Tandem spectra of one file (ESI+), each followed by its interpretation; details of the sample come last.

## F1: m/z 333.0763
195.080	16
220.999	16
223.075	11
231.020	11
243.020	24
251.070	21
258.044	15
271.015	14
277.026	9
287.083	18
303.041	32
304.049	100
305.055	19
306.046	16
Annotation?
Reads as metal adduct ion. It comes off at 398 s.

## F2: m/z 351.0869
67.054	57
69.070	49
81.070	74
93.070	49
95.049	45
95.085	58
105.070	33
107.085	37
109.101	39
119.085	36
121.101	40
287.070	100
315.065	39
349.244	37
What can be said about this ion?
Formula candidates: C20H15O6+, score 0.27. Neutral losses: 2 H2O to 315.065, CH2O2 + H2O to 287.070. Small ions: 121.101 C9H13+, 119.085 C9H11+, 109.101 C8H13+, 107.085 C8H11+, 105.070 C8H9+, 95.085 C7H11+, 93.070 C7H9+, 81.070 C6H9+, 69.070 C5H9+, 67.054 C5H7+. It comes off at 400 s.

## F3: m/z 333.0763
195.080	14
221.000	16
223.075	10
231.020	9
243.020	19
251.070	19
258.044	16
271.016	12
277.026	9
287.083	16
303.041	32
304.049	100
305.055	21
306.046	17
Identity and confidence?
Reads as metal adduct ion. It comes off at 399 s.

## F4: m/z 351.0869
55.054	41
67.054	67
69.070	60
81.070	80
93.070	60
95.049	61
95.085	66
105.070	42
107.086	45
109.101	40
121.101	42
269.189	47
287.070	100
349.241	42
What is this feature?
Formula candidates: C20H15O6+, score 0.21. Neutral losses: CH2O2 + H2O to 287.070. Small ions: 121.101 C9H13+, 109.101 C8H13+, 107.086 C8H11+, 105.070 C8H9+, 95.085 C7H11+, 93.070 C7H9+, 81.070 C6H9+, 69.070 C5H9+, 67.054 C5H7+, 55.054 C4H7+. It comes off at 399 s.

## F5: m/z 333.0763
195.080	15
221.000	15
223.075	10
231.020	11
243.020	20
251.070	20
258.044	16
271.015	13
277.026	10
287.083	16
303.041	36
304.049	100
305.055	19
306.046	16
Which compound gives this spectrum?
Reads as metal adduct ion. It comes off at 400 s.

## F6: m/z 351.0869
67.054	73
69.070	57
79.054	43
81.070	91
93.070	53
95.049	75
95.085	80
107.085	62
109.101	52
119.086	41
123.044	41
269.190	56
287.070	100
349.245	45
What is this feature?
Formula candidates: C20H15O6+, score 0.27. Neutral losses: CH2O2 + H2O to 287.070. Small ions: 119.086 C9H11+, 109.101 C8H13+, 107.085 C8H11+, 95.085 C7H11+, 93.070 C7H9+, 81.070 C6H9+, 79.054 C6H7+, 69.070 C5H9+, 67.054 C5H7+. It comes off at 399 s.

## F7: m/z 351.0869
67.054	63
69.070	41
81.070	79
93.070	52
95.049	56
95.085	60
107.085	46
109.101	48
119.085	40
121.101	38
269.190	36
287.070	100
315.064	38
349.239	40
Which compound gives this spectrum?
Formula candidates: C20H15O6+, score 0.20. Neutral losses: 2 H2O to 315.064, CH2O2 + H2O to 287.070. Small ions: 121.101 C9H13+, 119.085 C9H11+, 109.101 C8H13+, 107.085 C8H11+, 95.085 C7H11+, 93.070 C7H9+, 81.070 C6H9+, 69.070 C5H9+, 67.054 C5H7+. It comes off at 400 s.

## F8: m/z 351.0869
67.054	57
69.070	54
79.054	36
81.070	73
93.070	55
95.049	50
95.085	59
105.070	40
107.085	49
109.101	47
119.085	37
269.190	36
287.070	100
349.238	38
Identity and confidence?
Formula candidates: C20H15O6+, score 0.17. Neutral losses: CH2O2 + H2O to 287.070. Small ions: 119.085 C9H11+, 109.101 C8H13+, 107.085 C8H11+, 105.070 C8H9+, 95.085 C7H11+, 93.070 C7H9+, 81.070 C6H9+, 79.054 C6H7+, 69.070 C5H9+, 67.054 C5H7+. It comes off at 399 s.

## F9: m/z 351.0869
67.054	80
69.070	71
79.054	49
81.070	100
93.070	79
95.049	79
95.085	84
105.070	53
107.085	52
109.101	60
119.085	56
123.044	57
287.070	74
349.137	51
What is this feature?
Formula candidates: C20H15O6+, score 0.17. Neutral losses: CH2O2 + H2O to 287.070. Small ions: 119.085 C9H11+, 109.101 C8H13+, 107.085 C8H11+, 105.070 C8H9+, 95.085 C7H11+, 93.070 C7H9+, 81.070 C6H9+, 79.054 C6H7+, 69.070 C5H9+, 67.054 C5H7+. It comes off at 398 s.

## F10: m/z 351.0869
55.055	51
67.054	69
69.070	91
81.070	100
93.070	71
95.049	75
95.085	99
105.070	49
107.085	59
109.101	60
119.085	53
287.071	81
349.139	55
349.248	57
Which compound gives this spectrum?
Formula candidates: C20H15O6+, score 0.16. Neutral losses: CH2O2 + H2O to 287.071. Small ions: 119.085 C9H11+, 109.101 C8H13+, 107.085 C8H11+, 105.070 C8H9+, 95.085 C7H11+, 93.070 C7H9+, 81.070 C6H9+, 69.070 C5H9+, 67.054 C5H7+, 55.055 C4H7+. It comes off at 398 s.

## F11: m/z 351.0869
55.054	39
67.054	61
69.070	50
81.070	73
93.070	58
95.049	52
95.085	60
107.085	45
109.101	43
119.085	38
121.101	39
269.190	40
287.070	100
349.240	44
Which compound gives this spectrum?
Formula candidates: C20H15O6+, score 0.21. Neutral losses: CH2O2 + H2O to 287.070. Small ions: 121.101 C9H13+, 119.085 C9H11+, 109.101 C8H13+, 107.085 C8H11+, 95.085 C7H11+, 93.070 C7H9+, 81.070 C6H9+, 69.070 C5H9+, 67.054 C5H7+, 55.054 C4H7+. It comes off at 399 s.

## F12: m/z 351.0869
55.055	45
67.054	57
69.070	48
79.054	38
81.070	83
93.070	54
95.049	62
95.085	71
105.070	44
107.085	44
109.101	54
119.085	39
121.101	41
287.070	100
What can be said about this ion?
Formula candidates: C20H15O6+, score 0.27. Neutral losses: CH2O2 + H2O to 287.070. Small ions: 121.101 C9H13+, 119.085 C9H11+, 109.101 C8H13+, 107.085 C8H11+, 105.070 C8H9+, 95.085 C7H11+, 93.070 C7H9+, 81.070 C6H9+, 79.054 C6H7+, 69.070 C5H9+, 67.054 C5H7+, 55.055 C4H7+. It comes off at 399 s.

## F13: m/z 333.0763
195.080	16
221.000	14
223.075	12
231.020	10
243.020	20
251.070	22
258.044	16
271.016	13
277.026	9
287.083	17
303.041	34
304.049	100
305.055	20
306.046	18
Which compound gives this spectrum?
Reads as metal adduct ion. It comes off at 399 s.

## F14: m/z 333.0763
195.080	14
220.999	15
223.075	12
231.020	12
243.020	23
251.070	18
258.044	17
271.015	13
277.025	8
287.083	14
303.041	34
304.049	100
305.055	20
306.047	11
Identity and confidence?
Reads as metal adduct ion. It comes off at 399 s.

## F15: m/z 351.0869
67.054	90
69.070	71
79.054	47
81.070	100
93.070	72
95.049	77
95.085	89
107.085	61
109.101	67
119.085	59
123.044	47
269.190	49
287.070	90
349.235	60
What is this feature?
Formula candidates: C20H15O6+, score 0.15. Neutral losses: CH2O2 + H2O to 287.070. Small ions: 119.085 C9H11+, 109.101 C8H13+, 107.085 C8H11+, 95.085 C7H11+, 93.070 C7H9+, 81.070 C6H9+, 79.054 C6H7+, 69.070 C5H9+, 67.054 C5H7+. It comes off at 398 s.

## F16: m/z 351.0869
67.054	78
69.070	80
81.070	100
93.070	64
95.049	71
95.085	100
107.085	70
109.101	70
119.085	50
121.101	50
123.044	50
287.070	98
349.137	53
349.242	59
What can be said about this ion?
Formula candidates: C20H15O6+, score 0.16. Neutral losses: CH2O2 + H2O to 287.070. Small ions: 121.101 C9H13+, 119.085 C9H11+, 109.101 C8H13+, 107.085 C8H11+, 95.085 C7H11+, 93.070 C7H9+, 81.070 C6H9+, 69.070 C5H9+, 67.054 C5H7+. It comes off at 398 s.

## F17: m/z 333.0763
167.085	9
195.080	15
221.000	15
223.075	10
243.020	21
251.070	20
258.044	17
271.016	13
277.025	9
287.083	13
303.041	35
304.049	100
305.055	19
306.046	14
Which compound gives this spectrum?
Reads as metal adduct ion. It comes off at 398 s.

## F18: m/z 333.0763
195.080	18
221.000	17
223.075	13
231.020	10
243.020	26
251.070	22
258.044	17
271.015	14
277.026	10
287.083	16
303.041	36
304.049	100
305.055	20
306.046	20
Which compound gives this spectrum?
Reads as metal adduct ion. It comes off at 398 s.

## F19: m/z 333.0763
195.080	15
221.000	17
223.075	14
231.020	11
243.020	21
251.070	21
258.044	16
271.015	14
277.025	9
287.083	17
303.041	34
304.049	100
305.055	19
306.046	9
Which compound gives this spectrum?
Reads as metal adduct ion. It comes off at 400 s.

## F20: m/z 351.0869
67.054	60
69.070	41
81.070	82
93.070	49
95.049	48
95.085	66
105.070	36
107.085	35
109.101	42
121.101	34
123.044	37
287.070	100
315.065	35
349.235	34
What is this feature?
Formula candidates: C20H15O6+, score 0.23. Neutral losses: 2 H2O to 315.065, CH2O2 + H2O to 287.070. Small ions: 121.101 C9H13+, 109.101 C8H13+, 107.085 C8H11+, 105.070 C8H9+, 95.085 C7H11+, 93.070 C7H9+, 81.070 C6H9+, 69.070 C5H9+, 67.054 C5H7+. It comes off at 400 s.

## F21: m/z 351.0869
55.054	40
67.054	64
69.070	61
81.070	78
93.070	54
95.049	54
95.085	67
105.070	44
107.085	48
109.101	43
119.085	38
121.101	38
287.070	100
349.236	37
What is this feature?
Formula candidates: C20H15O6+, score 0.16. Neutral losses: CH2O2 + H2O to 287.070. Small ions: 121.101 C9H13+, 119.085 C9H11+, 109.101 C8H13+, 107.085 C8H11+, 105.070 C8H9+, 95.085 C7H11+, 93.070 C7H9+, 81.070 C6H9+, 69.070 C5H9+, 67.054 C5H7+, 55.054 C4H7+. It comes off at 399 s.

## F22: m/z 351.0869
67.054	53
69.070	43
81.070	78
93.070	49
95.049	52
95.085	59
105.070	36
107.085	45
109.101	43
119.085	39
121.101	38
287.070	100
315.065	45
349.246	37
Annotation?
Formula candidates: C20H15O6+, score 0.25. Neutral losses: 2 H2O to 315.065, CH2O2 + H2O to 287.070. Small ions: 121.101 C9H13+, 119.085 C9H11+, 109.101 C8H13+, 107.085 C8H11+, 105.070 C8H9+, 95.085 C7H11+, 93.070 C7H9+, 81.070 C6H9+, 69.070 C5H9+, 67.054 C5H7+. It comes off at 400 s.

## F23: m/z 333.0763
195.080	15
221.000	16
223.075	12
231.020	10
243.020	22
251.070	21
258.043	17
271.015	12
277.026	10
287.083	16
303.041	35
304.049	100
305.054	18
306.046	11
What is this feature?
Reads as metal adduct ion. It comes off at 398 s.

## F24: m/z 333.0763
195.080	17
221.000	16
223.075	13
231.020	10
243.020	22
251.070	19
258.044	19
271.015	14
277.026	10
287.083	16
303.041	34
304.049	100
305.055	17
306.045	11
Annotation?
Reads as metal adduct ion. It comes off at 398 s.

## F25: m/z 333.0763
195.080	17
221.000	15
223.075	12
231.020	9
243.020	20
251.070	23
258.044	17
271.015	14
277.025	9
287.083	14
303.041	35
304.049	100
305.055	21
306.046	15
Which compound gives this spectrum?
Reads as metal adduct ion. It comes off at 400 s.

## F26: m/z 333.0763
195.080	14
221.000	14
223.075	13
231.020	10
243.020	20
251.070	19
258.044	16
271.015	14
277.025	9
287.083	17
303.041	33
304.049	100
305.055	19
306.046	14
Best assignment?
Reads as metal adduct ion. It comes off at 399 s.

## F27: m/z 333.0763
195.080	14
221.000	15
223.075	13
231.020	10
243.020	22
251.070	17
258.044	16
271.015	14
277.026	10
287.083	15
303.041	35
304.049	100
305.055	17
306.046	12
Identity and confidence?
Reads as metal adduct ion. It comes off at 400 s.

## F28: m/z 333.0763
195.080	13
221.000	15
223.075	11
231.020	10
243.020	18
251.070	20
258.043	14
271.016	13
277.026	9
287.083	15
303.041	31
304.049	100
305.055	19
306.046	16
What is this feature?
Reads as metal adduct ion. It comes off at 399 s.

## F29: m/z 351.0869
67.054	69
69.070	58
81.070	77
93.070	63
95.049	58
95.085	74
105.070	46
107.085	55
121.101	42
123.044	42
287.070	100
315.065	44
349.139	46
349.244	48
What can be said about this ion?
Formula candidates: C20H15O6+, score 0.15. Neutral losses: 2 H2O to 315.065, CH2O2 + H2O to 287.070. Small ions: 121.101 C9H13+, 107.085 C8H11+, 105.070 C8H9+, 95.085 C7H11+, 93.070 C7H9+, 81.070 C6H9+, 69.070 C5H9+, 67.054 C5H7+. It comes off at 398 s.

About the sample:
Mass spectrometer: Q Exactive
Study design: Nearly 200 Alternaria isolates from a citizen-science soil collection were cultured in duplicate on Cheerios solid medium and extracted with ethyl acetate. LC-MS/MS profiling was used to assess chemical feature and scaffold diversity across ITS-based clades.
Run type: pooled QC
Method: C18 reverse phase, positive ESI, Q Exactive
Dataset: Chemical and Genetic Fungal Diversity
Keywords: LCMS, ALTERNARIA
